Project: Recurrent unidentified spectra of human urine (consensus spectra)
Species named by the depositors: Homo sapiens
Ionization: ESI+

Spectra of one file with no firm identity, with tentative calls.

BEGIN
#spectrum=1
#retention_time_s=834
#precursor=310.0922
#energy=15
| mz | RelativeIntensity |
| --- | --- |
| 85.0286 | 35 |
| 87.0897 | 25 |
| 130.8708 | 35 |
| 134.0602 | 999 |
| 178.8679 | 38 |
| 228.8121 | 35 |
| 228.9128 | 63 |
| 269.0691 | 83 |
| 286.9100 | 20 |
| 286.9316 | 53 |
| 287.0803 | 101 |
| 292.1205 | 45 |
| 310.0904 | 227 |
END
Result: Likely formula C14H15NO7 ([M+H]+, ion C14H16NO7+). A better scan would help confirm this.
Structure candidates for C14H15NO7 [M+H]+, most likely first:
0.25 O=C(Oc1c[nH]c2ccccc12)C1OC(O)(CO)C(O)C1O
0.13 Indoxyl-beta-glucuronide, O=C(O)C1OC(Oc2c[nH]c3ccccc23)C(O)C(O)C1O
0.62 not listed
Peaks:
m/z 310.0904 C14H16NO7+ precursor
m/z 134.0602 C8H8NO+

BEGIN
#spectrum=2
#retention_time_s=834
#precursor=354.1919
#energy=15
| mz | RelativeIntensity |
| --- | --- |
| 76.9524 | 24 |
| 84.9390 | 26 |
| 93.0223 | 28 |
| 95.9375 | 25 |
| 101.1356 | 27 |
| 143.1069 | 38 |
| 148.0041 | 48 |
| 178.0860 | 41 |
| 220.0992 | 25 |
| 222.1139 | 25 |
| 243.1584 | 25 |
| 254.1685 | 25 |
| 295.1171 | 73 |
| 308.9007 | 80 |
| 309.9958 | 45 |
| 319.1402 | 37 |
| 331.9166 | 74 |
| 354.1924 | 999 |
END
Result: The ion is C18H28NO6+. A better scan would help confirm this.

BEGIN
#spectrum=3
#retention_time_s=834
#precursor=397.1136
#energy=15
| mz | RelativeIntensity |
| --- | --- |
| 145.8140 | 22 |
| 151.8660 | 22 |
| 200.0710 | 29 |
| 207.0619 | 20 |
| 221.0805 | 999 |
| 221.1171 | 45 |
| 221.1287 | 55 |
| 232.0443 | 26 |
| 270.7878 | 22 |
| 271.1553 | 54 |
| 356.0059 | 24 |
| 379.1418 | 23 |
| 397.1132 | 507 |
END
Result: Likely formula C18H20O10 ([M+H]+, ion C18H21O10+). A better scan would help confirm this.
Peaks:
m/z 397.1132 C18H21O10+ precursor
m/z 221.1171 C13H17O3+
m/z 221.0805 C12H13O4+

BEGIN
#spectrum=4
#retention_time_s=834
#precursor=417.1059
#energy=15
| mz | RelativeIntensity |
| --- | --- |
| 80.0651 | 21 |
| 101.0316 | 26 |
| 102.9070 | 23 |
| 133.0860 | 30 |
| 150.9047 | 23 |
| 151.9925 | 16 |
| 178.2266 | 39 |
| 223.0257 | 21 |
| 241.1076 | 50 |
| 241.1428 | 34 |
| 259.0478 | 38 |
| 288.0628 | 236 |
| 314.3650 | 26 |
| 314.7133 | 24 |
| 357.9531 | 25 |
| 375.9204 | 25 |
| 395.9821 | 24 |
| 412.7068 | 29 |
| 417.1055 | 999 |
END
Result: Ion formula probably C19H21N4O3S2+. A better scan would help confirm this.

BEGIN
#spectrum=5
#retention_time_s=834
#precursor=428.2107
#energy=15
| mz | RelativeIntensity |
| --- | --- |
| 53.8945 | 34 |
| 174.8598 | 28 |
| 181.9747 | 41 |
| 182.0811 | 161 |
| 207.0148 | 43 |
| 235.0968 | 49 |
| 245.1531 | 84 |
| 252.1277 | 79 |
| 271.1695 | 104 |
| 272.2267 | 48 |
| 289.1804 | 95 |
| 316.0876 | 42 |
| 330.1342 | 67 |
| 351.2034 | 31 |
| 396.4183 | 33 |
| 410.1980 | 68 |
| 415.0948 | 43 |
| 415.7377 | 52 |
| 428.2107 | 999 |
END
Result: Likely formula C21H33NO6S ([M+H]+, ion C21H34NO6S+). A better scan would help confirm this.
Peaks:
m/z 428.2107 C21H34NO6S+ precursor
m/z 289.1804 C18H25O3+
m/z 271.1695 C18H23O2+
m/z 252.1277 C10H22NO4S+
m/z 245.1531 C16H21O2+
m/z 235.0968 C13H15O4+
m/z 182.0811 C9H12NO3+
m/z 181.9747 C3H4NO6S+

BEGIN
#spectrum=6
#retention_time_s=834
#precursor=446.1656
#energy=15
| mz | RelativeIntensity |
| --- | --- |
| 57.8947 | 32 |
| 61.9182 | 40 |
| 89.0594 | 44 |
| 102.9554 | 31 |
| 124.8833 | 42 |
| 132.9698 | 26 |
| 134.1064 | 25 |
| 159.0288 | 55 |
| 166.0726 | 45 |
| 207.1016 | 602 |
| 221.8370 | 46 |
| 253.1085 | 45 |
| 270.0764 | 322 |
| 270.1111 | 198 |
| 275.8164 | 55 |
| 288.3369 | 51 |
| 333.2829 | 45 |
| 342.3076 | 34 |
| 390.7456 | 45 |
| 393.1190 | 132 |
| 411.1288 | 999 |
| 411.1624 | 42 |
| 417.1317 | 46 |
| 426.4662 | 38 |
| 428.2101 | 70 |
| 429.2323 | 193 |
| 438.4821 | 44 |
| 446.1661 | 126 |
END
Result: Likely formula C19H24O11 ([M+NH4]+, ion C19H28NO11+). A better scan would help confirm this.
Peaks:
m/z 446.1661 C19H28NO11+ precursor
m/z 411.1288 C19H23O10+
m/z 393.1190 C19H21O9+
m/z 270.1111 C13H18O6+•
m/z 207.1016 C12H15O3+
m/z 159.0288 C6H7O5+
m/z 89.0594 C4H9O2+

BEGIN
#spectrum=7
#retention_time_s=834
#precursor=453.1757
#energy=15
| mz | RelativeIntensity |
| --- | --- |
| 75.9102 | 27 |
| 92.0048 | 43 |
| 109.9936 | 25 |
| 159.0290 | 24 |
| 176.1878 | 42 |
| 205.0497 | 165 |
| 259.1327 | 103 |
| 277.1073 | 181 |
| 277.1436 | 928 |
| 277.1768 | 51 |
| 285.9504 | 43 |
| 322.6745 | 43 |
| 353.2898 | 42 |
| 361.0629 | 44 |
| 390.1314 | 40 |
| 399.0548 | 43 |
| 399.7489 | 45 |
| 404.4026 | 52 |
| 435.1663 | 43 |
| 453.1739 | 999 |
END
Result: Likely formula C22H28O10 ([M+H]+, ion C22H29O10+). A better scan would help confirm this.
Peaks:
m/z 453.1739 C22H29O10+ precursor
m/z 435.1663 C22H27O9+
m/z 277.1436 C16H21O4+
m/z 277.1073 C15H17O5+
m/z 259.1327 C16H19O3+
m/z 205.0497 C11H9O4+

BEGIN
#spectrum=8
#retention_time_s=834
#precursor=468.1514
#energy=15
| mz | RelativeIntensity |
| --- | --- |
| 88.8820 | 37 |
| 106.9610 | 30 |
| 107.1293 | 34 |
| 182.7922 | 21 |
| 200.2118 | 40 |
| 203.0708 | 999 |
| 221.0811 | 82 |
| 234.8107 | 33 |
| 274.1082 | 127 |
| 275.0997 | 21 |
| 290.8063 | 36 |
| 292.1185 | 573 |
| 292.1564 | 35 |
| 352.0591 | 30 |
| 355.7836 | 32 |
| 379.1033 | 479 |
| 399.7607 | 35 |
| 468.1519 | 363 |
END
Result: Ion formula probably C21H26NO11+.
Peaks:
m/z 468.1519 C21H26NO11+ precursor
m/z 379.1033 C18H19O9+
m/z 292.1185 C15H18NO5+
m/z 274.1082 C15H16NO4+
m/z 221.0811 C12H13O4+
m/z 203.0708 C12H11O3+

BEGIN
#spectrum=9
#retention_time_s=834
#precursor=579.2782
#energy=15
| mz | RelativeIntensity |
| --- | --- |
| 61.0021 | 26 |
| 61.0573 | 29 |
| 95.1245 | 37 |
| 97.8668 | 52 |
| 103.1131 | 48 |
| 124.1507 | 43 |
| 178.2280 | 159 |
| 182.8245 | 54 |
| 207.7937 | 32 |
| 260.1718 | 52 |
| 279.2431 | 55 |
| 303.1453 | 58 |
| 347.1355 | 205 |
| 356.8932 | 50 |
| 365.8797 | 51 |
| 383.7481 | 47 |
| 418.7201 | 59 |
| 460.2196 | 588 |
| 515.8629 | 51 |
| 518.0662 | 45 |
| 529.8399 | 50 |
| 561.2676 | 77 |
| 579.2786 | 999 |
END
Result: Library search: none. Formula: undetermined. Mass differences fit H2O to 561.2676.

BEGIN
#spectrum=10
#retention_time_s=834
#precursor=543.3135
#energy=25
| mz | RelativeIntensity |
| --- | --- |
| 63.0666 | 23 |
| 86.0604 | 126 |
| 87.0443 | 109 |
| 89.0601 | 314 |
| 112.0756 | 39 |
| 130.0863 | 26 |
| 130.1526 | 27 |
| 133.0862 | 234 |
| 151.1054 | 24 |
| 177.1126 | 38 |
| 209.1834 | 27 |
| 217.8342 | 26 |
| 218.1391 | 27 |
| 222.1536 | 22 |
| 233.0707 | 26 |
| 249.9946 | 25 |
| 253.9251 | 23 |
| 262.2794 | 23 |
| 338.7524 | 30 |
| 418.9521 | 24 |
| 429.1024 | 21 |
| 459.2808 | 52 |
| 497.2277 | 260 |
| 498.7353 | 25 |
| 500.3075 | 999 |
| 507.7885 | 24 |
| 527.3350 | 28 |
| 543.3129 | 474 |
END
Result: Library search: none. Tentative formulas, best first: C23H47N2O12+ 0.11. Mass differences fit HNCO to 500.3075. Small ions: 133.0862 C6H13O3+, 89.0601 C4H9O2+, 87.0443 C4H7O2+, 86.0604 C4H8NO+. Possible markers: 133.0862 (polyethylene glycol unit), 89.0601 (polyethylene glycol unit).

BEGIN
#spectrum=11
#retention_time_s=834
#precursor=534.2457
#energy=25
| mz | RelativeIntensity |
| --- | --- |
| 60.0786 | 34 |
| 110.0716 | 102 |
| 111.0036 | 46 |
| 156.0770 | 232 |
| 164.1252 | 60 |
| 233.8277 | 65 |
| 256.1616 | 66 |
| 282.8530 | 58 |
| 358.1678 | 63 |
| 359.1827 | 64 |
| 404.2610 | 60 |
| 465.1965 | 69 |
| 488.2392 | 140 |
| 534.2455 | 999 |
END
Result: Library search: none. Formula: undetermined. Small ions: 156.0770 C6H10N3O2+, 110.0716 C5H8N3+. Possible markers: 110.0716 (histidine immonium).

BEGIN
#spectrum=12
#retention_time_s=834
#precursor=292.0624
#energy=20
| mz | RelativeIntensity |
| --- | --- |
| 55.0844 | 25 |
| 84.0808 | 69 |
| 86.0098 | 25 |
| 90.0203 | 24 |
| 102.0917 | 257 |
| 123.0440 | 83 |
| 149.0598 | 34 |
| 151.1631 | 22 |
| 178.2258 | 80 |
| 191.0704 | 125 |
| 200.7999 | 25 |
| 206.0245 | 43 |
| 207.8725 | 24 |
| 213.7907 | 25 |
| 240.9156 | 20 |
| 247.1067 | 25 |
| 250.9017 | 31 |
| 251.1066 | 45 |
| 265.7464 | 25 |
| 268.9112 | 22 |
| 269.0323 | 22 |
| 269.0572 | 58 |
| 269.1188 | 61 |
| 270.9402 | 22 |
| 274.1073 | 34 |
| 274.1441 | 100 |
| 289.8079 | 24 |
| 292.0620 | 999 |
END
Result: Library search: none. Formula: undetermined. Small ions: 123.0440 C7H7O2+, 84.0808 C5H10N+. Possible markers: 84.0808 (lysine or pipecolate immonium).

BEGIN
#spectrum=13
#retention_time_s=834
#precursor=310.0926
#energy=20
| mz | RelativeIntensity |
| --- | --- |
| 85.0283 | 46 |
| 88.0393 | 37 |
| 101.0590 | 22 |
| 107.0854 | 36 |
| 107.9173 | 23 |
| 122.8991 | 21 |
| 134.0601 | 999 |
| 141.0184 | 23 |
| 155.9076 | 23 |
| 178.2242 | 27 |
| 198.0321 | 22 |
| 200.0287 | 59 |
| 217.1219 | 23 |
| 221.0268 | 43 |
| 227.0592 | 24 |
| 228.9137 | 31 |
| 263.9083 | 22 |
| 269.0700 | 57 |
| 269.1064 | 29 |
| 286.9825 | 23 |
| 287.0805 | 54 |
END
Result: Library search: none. Tentative formulas, best first: C14H16NO7+ 0.59. Assuming C14H16NO7+: peaks explained: 134.0601 C8H8NO+, 85.0283 C4H5O2+. Mass differences fit C6H8O6 to 134.0601.

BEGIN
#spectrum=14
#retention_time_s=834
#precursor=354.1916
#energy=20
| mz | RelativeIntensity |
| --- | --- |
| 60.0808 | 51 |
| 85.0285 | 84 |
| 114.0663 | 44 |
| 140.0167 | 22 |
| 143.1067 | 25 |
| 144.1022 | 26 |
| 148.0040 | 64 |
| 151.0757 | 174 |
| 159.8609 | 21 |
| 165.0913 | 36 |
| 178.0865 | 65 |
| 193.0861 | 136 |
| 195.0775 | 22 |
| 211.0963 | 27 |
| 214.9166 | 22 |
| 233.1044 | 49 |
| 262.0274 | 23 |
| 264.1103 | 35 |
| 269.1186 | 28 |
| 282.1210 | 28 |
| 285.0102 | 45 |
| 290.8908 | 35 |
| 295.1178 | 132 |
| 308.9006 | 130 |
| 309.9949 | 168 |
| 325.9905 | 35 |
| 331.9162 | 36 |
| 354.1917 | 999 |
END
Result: Likely formula C18H27NO6 ([M+H]+, ion C18H28NO6+).
Peaks:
m/z 354.1917 C18H28NO6+ precursor
m/z 295.1178 C15H19O6+
m/z 269.1186 C17H17O3+
m/z 233.1044 C13H15NO3+•
m/z 211.0963 C11H15O4+
m/z 193.0861 C11H13O3+
m/z 178.0865 C10H12NO2+
m/z 165.0913 C10H13O2+
m/z 151.0757 C9H11O2+
m/z 144.1022 C7H14NO2+
m/z 143.1067 C8H15O2+
m/z 85.0285 C4H5O2+
m/z 60.0808 C3H10N+

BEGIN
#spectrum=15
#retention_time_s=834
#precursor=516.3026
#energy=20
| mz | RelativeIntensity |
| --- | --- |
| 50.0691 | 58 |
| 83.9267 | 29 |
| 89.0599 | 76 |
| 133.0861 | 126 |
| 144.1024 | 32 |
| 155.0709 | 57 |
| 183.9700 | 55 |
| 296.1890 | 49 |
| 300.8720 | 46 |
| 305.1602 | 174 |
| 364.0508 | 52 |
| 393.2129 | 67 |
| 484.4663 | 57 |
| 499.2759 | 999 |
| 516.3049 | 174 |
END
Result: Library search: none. Formula: undetermined. Mass differences fit NH3 to 499.2759. Small ions: 155.0709 C8H11O3+, 133.0861 C6H13O3+, 89.0599 C4H9O2+.

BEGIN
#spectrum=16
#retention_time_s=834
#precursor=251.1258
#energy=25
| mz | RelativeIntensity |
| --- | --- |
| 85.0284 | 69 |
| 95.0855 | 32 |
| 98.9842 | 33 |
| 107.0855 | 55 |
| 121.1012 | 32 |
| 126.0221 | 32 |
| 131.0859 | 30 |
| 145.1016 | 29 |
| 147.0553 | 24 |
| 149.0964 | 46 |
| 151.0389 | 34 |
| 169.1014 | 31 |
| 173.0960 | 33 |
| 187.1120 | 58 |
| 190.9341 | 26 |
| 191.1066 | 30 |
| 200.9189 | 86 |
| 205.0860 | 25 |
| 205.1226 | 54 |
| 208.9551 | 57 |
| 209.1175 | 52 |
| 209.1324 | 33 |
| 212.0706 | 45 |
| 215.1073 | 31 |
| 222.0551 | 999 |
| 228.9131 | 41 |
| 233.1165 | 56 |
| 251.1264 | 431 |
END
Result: Ion formula probably C12H20NaO4+. The call may need more than this one scan. Much of the strong signal is not assigned to this ion.

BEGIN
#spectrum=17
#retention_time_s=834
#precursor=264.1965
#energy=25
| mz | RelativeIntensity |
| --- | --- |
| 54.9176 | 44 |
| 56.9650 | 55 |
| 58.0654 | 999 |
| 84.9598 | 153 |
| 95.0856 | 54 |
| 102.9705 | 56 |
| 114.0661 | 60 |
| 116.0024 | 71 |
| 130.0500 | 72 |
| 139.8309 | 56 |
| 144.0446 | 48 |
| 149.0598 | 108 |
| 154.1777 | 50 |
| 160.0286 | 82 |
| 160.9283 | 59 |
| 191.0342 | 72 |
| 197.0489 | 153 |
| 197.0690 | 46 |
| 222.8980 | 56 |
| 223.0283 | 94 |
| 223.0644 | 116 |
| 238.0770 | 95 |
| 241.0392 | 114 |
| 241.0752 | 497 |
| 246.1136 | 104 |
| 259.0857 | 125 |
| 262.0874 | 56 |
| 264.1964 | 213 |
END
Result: Tentatively Tramadol, COc1cccc(C2(O)CCCCC2CN(C)C)c1 or a related isomer (C16H25NO2, [M+H]+).

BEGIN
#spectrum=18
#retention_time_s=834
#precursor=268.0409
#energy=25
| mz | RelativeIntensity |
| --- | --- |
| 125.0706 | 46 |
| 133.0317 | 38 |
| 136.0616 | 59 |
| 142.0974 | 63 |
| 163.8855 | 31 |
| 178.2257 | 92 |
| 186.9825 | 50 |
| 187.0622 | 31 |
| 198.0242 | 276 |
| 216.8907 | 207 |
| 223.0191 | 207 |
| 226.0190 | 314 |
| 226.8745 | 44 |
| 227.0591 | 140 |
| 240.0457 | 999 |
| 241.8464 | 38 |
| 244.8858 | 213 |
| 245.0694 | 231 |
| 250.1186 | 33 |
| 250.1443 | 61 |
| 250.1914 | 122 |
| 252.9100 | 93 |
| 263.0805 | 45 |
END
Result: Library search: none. Formula: undetermined. Mass differences fit CO to 240.0457, CH3NO to 223.0191.

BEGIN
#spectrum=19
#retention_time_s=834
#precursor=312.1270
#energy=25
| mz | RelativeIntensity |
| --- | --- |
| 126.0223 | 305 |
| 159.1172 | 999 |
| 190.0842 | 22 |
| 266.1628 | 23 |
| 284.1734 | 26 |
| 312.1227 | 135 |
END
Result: Likely formula C15H21NO4S ([M+H]+, ion C15H22NO4S+).
Structure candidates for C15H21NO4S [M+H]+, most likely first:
0.12 O=C(NCCS(=O)(=O)O)C(c1ccccc1)C1CCCC1 (in silico)
0.88 not listed
Peaks:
m/z 159.1172 C12H15+
m/z 126.0223 C2H8NO3S+
